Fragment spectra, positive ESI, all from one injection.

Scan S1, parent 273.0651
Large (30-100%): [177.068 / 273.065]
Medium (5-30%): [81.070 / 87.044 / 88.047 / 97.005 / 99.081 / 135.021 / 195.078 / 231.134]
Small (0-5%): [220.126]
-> Formula candidates: C8H19O6P2+ 0.56. Top candidate: [M+H]+ of C8H18O6P2. Assuming C8H19O6P2+: main product ions: 177.068 C7H14O3P+, 135.021 C4H8O3P+, 99.081 C6H11O+, 97.005 CH6O3P+, 87.044 C4H7O2+, 81.070 C6H9+. Elutes at 2.1 min.

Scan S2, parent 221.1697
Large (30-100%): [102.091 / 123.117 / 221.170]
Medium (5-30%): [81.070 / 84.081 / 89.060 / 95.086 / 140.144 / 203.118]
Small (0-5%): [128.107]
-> Small ions: 102.091 C5H12NO+. Elutes at 3.0 min.

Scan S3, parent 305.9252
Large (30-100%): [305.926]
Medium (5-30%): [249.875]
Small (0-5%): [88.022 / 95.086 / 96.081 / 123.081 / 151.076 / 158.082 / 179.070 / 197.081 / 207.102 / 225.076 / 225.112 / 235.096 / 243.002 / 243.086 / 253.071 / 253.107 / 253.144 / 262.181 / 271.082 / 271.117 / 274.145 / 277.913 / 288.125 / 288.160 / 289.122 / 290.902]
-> Small ions: 96.081 C6H10N+, 95.086 C7H11+. Elutes at 3.4 min.

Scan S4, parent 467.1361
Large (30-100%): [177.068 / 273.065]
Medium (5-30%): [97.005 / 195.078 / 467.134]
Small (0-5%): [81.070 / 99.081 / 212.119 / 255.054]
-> Formula candidates: C21H24N4NaO5S+ 0.15. Elutes at 3.8 min.

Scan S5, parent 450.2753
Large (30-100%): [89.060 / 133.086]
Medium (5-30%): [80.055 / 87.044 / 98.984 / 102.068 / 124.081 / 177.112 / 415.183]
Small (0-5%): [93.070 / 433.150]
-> Small ions: 133.086 C6H13O3+, 89.060 C4H9O2+, 87.044 C4H7O2+. Possible markers: 133.086 (polyethylene glycol unit), 89.060 (polyethylene glycol unit). Elutes at 5.5 min.

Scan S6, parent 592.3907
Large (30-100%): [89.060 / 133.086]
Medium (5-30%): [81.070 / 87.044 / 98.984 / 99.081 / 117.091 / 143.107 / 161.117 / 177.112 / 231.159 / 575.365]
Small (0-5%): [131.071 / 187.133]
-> Tentatively CCOCCOCCOCCOCCOCCOCCOCCOCCOCCOCCOCCOCCO (C26H54O13, [M+NH4]+). Confidence 0.57. Elutes at 5.5 min.
Candidates for C26H54O13 [M+NH4]+, with the chance of each: CCOCCOCCOCCOCCOCCOCCOCCOCCOCCOCCOCCOCCO: 57% | something else: 43%
Fragment ions: 81.070 C6H9+ | 87.044 C4H7O2+ | 89.060 C4H9O2+ | 99.081 C6H11O+ | 117.091 C6H13O2+ | 131.071 C6H11O3+ | 133.086 C6H13O3+ | 143.107 C8H15O2+ | 161.117 C8H17O3+ | 177.112 C8H17O4+ | 187.133 C10H19O3+ | 231.159 C12H23O4+ | 575.365 C26H55O13+ loss of NH3

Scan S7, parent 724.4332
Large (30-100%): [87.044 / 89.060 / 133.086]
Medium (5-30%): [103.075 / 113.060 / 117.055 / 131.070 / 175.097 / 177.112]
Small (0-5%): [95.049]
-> C31H66NO17+; most likely C31H62O17 as [M+NH4]+. No structure assigned. Confidence 0.80. Elutes at 5.6 min.
Candidates for C31H62O17 [M+NH4]+, with the chance of each: O=C(O)CCOCCOCCOCCOCCOCCOCCOCCOCCOCCOCCOCCOCCOCCOCCO: 30% | COC(=O)COCCOCCOCCOCCOCCOCCOCCOCCOCCOCCOCCOCCOCCOCCO: 19% | something else: 51%
Fragment ions: 87.044 C4H7O2+ | 89.060 C4H9O2+ | 95.049 C6H7O+ | 103.075 C5H11O2+ | 113.060 C6H9O2+ | 117.055 C5H9O3+ | 131.070 C6H11O3+ | 133.086 C6H13O3+ | 175.097 C8H15O4+ | 177.112 C8H17O4+

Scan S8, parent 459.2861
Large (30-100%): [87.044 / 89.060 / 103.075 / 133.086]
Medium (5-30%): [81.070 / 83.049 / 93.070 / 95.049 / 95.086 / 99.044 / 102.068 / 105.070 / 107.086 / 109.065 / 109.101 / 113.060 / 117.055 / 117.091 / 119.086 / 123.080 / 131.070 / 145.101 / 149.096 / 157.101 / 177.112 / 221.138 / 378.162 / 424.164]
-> Small ions: 157.101 C12H13+, 149.096 C10H13O+, 145.101 C11H13+, 133.086 C6H13O3+, 131.070 C6H11O3+, 123.080 C8H11O+, 119.086 C9H11+, 117.091 C6H13O2+, 117.055 C5H9O3+, 113.060 C6H9O2+, 109.101 C8H13+, 109.065 C7H9O+, 107.086 C8H11+, 105.070 C8H9+, 103.075 C5H11O2+, 99.044 C5H7O2+, 95.086 C7H11+, 95.049 C6H7O+, 93.070 C7H9+, 89.060 C4H9O2+, 87.044 C4H7O2+, 83.049 C5H7O+, 81.070 C6H9+. Possible markers: 133.086 (polyethylene glycol unit), 89.060 (polyethylene glycol unit). Elutes at 6.0 min.

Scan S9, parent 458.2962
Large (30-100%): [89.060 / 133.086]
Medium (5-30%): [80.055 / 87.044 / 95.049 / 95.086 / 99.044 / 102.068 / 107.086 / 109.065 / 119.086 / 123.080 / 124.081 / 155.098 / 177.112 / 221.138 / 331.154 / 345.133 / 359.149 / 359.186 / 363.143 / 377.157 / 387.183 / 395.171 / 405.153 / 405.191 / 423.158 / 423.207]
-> Tentative composition C20H44NO10+. The call may need more than this one scan. Confidence 0.66. Elutes at 6.2 min.
Candidates, with the chance of each: 1,4,7,10,13,16,19,22,25,28-decaoxacyclotriacontane, C1COCCOCCOCCOCCOCCOCCOCCOCCOCCO1 as [M+NH4]+: 9% | NCCOCCOCCOCCOCCOCCOCCOCCOCCOCCO as [M+H]+: 7% | C=COCCOCCOCCOCCOCCOCCOCCOCCOCCO as [M+NH4]+ (in silico): 5% | something else: 79%
Fragment ions: 87.044 C4H7O2+ | 89.060 C4H9O2+ | 95.049 C6H7O+ | 95.086 C7H11+ | 99.044 C5H7O2+ | 107.086 C8H11+ | 109.065 C7H9O+ | 119.086 C9H11+ | 123.080 C8H11O+ | 133.086 C6H13O3+ | 177.112 C8H17O4+ | 221.138 C10H21O5+

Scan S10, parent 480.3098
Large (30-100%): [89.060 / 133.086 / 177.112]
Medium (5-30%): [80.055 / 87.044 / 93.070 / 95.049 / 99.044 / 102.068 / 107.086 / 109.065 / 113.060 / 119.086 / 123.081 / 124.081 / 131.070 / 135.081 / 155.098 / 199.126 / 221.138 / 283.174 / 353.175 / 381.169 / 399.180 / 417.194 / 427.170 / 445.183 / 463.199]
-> Formula candidates: C23H47NO7P+ 0.11. Small ions: 135.081 C9H11O+, 133.086 C6H13O3+, 131.070 C6H11O3+, 123.081 C8H11O+, 119.086 C9H11+, 113.060 C6H9O2+, 109.065 C7H9O+, 107.086 C8H11+, 99.044 C5H7O2+, 95.049 C6H7O+, 93.070 C7H9+, 89.060 C4H9O2+, 87.044 C4H7O2+. Possible markers: 133.086 (polyethylene glycol unit), 89.060 (polyethylene glycol unit). Elutes at 6.3 min.

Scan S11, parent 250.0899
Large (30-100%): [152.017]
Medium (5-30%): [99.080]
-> C13H16NO2S+; most likely C13H15NO2S as [M+H]+. No structure assigned. Confidence 0.86. Elutes at 7.4 min.
Fragment ions: 99.080 C6H11O+ loss of C7H5NOS | 152.017 C7H6NOS+ loss of C6H10O

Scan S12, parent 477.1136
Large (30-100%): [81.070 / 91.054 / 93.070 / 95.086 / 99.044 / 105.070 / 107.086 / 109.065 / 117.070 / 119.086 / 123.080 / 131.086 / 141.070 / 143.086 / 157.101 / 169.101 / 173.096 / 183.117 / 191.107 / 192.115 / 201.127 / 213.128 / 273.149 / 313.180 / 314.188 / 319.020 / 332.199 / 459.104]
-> Precursor loses H2O to 459.104. Small ions: 169.101 C13H13+, 157.101 C12H13+, 143.086 C11H11+, 141.070 C11H9+, 131.086 C10H11+, 123.080 C8H11O+, 119.086 C9H11+, 117.070 C9H9+, 109.065 C7H9O+, 107.086 C8H11+, 105.070 C8H9+, 99.044 C5H7O2+, 95.086 C7H11+, 93.070 C7H9+, 91.054 C7H7+, 81.070 C6H9+. Possible markers: 91.054 (benzyl or tropylium). Elutes at 8.3 min.

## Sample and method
Source given for the study: environmental samples
Acquired on: Q Exactive
Study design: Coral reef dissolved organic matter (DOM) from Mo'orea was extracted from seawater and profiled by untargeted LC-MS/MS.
Setting: coral reef, Mo'orea
Material: seawater DOM (PPL extract)
Method: Q Exactive LC-MS/MS, PPL extract
Study: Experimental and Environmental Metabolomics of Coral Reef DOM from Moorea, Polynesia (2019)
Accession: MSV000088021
